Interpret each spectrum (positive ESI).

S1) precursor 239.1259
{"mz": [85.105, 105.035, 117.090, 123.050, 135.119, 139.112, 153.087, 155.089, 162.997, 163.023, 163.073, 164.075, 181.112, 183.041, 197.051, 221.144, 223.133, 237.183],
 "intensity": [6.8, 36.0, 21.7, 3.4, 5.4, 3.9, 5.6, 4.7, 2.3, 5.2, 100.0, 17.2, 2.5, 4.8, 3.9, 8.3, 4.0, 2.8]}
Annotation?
Ion formula C13H19O4+; adduct and structure open. A better scan would help confirm this. Some main peaks are unassigned, so the spectrum may be mixed. Retention time: 4.8 min.

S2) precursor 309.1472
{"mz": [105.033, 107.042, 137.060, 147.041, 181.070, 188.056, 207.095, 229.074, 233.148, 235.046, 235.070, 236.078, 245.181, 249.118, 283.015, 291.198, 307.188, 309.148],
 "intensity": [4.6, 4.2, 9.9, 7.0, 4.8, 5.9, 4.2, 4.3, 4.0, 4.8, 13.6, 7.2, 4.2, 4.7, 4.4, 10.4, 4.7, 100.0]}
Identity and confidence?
Ion formula probably C15H21N2O5+. The call may need more than this one scan. Estimated probability 0.68. Retention time: 4.8 min.
Peak formulas, by exact mass: 105.033 C7H5O+ | 137.060 C8H9O2+ | 147.041 C4H7N2O4+ | 188.056 C7H10NO5+ | 235.070 C11H11N2O4+ (loss of C4H10O) | 309.148 C15H21N2O5+ (precursor)

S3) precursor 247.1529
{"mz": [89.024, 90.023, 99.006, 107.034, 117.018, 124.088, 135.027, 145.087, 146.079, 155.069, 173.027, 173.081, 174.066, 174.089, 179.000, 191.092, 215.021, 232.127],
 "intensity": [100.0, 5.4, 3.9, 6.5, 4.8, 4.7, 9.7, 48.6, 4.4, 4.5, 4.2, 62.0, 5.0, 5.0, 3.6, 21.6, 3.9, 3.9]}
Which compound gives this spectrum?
[M+H]+ of C12H22O5, probably dibutyl (s)-malate, CCCCOC(=O)CC(O)C(=O)OCCCC. Estimated probability 0.73. Retention time: 4.8 min.
Peak formulas, by exact mass: 89.024 C3H5O3+ | 107.034 C3H7O4+ | 117.018 C4H5O4+ | 145.087 C7H13O3+ | 173.081 C8H13O4+ (loss of C4H10O) | 191.092 C8H15O5+ (loss of C4H8)
Ranked candidates for C12H22O5 [M+H]+: dibutyl (s)-malate, CCCCOC(=O)CC(O)C(=O)OCCCC, p=73% | something else, p=27%

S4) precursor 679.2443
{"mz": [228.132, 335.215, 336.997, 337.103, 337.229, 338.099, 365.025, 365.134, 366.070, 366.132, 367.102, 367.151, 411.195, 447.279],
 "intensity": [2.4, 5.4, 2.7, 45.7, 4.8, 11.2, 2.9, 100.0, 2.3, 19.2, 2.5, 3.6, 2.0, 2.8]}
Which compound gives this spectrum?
Unknown. Retention time: 4.9 min.

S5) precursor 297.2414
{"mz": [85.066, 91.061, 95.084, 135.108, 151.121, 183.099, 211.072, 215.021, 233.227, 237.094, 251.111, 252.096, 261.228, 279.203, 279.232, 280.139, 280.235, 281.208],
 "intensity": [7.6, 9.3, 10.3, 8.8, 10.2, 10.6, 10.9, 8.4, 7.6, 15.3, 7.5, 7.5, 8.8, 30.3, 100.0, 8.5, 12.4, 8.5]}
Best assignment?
Ion formula probably C18H33O3+. Estimated probability 0.84. Retention time: 4.9 min.
Peak formulas, by exact mass: 85.066 C5H9O+ | 95.084 C7H11+ | 233.227 C17H29+ (loss of CH2O2 + H2O) | 279.232 C18H31O2+ (loss of H2O) | 281.208 C17H29O3+ (loss of CH4)

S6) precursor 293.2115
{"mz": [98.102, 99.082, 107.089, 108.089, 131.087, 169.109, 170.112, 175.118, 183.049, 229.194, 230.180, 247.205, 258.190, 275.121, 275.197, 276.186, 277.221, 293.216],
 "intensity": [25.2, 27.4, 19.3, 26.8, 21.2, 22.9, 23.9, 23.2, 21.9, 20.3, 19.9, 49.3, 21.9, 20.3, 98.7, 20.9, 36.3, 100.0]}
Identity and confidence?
Precursor loses NH3 to 276.186, CH2O2 to 247.205. Retention time: 4.9 min.

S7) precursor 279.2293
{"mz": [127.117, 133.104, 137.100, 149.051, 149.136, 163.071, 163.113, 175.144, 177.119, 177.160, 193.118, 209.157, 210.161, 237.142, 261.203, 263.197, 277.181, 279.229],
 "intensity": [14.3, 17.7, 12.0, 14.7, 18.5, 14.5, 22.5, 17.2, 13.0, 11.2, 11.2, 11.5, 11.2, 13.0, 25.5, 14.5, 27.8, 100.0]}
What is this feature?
Ion formula C18H31O2+; adduct and structure open. A better scan would help confirm this. Some main peaks are unassigned, so the spectrum may be mixed. Retention time: 4.9 min.

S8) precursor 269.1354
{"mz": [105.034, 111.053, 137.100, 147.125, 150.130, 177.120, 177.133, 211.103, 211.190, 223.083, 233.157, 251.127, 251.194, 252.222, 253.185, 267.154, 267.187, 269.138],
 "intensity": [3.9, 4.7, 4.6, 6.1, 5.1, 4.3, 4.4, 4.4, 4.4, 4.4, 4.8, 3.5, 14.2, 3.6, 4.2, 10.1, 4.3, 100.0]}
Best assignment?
Precursor loses H2O to 251.127. Fragments with one fitting formula: 147.125 C5H15N4O+. Retention time: 4.9 min.

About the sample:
Source: Homo sapiens
Mass spectrometer: maXis
Material: skin swab
Treatment: decomposition of donor body outdoors
Extract: 80% methanol
Clinical group: deceased
Method: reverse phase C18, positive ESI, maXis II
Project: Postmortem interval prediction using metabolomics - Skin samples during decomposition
